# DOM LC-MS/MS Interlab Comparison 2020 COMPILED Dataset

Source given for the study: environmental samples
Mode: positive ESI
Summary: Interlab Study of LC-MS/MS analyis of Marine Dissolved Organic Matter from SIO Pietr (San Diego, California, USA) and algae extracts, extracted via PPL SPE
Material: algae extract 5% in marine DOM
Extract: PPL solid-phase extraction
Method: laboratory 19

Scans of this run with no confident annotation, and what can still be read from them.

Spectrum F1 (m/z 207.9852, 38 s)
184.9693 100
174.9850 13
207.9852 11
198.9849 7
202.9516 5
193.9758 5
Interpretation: Reads as inorganic or metal-containing ion.

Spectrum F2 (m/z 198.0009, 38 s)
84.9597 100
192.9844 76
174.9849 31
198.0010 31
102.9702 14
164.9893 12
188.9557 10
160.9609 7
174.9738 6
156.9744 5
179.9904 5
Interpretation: Reads as inorganic or metal-containing ion.

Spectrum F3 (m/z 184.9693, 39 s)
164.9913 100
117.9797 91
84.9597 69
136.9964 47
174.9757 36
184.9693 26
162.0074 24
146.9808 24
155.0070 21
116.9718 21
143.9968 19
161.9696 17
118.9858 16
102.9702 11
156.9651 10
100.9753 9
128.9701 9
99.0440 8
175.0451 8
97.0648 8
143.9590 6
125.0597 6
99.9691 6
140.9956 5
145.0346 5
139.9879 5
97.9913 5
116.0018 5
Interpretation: Reads as inorganic or metal-containing ion. This scan alone may not settle the call.

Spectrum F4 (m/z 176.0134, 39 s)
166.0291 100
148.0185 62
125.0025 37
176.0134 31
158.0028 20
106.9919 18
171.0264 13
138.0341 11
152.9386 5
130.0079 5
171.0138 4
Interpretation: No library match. No formula scored well. Mass differences fit H2O to 158.0028, CO to 148.0185.

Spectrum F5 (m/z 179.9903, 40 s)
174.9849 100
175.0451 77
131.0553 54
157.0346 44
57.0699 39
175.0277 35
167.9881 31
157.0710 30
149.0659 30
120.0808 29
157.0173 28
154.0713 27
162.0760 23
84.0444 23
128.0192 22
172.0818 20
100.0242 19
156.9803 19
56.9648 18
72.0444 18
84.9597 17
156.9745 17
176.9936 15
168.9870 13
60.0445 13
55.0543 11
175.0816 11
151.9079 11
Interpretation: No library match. No formula scored well. Mass differences fit HPO3 to 100.0242.

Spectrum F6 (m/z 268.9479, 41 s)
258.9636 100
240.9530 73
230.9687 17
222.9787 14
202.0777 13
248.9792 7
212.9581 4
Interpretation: Reads as inorganic or metal-containing ion.

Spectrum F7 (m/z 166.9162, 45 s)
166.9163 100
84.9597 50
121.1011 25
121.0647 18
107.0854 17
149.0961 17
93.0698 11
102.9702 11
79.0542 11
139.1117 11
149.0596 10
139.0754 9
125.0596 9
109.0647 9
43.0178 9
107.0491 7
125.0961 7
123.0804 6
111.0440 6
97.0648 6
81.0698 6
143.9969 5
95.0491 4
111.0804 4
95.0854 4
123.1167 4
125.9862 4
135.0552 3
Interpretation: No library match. No formula scored well.

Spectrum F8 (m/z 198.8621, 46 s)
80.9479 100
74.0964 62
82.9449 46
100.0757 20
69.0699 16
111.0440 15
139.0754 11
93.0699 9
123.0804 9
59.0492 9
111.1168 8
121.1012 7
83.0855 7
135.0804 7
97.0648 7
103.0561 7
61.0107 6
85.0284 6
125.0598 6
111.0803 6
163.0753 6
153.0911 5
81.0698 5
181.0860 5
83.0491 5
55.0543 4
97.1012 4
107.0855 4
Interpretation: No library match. No formula scored well.
